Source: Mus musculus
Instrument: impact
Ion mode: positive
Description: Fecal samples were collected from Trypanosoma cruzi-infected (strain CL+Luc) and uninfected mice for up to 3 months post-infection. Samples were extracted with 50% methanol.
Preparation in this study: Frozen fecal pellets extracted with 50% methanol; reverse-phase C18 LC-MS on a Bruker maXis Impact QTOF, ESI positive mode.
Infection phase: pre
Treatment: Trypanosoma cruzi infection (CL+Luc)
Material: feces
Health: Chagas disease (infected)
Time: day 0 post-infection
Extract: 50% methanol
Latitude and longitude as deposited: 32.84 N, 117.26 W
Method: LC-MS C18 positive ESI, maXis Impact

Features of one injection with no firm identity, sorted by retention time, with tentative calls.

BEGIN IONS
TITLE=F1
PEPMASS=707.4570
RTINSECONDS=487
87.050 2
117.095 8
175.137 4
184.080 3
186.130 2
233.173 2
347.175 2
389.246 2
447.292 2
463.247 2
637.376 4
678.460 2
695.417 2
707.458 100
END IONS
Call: Ion formula probably C34H68NaO13+. This scan alone may not settle the call.

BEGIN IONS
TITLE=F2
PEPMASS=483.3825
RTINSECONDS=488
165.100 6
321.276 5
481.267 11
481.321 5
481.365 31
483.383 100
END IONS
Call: Ion formula probably C30H52NaO3+.

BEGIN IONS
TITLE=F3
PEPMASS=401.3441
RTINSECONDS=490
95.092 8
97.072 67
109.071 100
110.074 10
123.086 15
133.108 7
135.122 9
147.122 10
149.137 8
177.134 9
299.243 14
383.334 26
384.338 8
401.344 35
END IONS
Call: Neutral losses: H2O to 383.334. C27H45O2+; most likely C27H44O2 as [M+H]+. No structure assigned. Much of the strong signal is not assigned to this ion.

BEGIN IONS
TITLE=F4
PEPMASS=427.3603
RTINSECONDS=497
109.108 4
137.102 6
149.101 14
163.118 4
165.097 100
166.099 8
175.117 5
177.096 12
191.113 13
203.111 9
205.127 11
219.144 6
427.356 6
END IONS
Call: Composition C29H47O2+; not identified further. This scan alone may not settle the call. Much of the strong signal is not assigned to this ion.

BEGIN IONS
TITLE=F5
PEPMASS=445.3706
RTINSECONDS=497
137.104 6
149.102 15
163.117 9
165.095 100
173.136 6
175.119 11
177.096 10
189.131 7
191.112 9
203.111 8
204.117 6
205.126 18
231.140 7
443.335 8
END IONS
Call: Composition C29H49O3+; not identified further. This scan alone may not settle the call. Much of the strong signal is not assigned to this ion.

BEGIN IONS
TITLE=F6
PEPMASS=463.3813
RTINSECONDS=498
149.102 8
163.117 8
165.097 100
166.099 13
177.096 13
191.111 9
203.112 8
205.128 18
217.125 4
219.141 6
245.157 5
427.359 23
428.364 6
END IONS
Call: Neutral losses: 2 H2O to 427.359. Ion formula probably C29H51O4+. This ion alone may not settle the call. Much of the strong signal is not assigned to this ion.

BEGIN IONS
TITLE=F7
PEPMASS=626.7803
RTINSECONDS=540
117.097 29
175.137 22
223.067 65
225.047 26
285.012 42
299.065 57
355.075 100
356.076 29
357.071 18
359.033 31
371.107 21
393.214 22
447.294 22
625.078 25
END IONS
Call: Reads as siloxane background ion.

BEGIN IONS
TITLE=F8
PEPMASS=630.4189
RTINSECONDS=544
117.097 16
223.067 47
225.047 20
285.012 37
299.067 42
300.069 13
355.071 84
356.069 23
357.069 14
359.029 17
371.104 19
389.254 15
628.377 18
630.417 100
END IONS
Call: Reads as siloxane background ion.

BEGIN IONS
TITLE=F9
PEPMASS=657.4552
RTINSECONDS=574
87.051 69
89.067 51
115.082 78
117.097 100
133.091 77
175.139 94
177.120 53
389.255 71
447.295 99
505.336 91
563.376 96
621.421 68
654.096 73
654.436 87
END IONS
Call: Ion formula probably C34H66NaO10+. This spectrum alone may not be enough to confirm it. Much of the strong signal is not assigned to this ion.

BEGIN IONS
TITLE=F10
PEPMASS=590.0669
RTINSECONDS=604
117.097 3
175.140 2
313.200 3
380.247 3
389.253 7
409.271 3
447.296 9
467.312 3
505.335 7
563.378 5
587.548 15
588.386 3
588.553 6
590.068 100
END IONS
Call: Reads as inorganic or metal-containing ion. This scan alone may not settle the call.

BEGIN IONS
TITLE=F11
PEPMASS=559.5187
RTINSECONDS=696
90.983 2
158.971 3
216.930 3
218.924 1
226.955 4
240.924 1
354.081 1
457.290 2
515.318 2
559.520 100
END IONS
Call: Reads as inorganic or metal-containing ion. This scan alone may not settle the call.

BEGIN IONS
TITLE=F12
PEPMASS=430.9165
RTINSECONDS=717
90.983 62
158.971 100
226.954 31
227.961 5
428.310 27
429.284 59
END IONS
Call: Reads as inorganic or metal-containing ion.

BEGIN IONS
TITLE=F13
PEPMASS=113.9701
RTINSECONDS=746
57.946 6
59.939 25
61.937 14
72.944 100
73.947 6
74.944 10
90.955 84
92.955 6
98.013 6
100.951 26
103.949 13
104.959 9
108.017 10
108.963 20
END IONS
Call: Reads as inorganic or metal-containing ion.

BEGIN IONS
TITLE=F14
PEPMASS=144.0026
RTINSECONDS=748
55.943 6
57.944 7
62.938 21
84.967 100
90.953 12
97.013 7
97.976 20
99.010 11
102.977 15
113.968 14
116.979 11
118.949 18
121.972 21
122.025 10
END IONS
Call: Reads as inorganic or metal-containing ion.

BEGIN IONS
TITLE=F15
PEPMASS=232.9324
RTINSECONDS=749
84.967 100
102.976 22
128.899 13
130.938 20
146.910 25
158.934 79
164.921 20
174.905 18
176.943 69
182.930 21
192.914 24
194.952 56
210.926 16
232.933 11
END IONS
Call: Reads as inorganic or metal-containing ion.

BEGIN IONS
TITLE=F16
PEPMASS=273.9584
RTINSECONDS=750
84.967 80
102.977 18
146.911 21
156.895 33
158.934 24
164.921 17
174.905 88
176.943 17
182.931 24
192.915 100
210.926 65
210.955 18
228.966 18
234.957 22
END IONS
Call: Reads as inorganic or metal-containing ion.
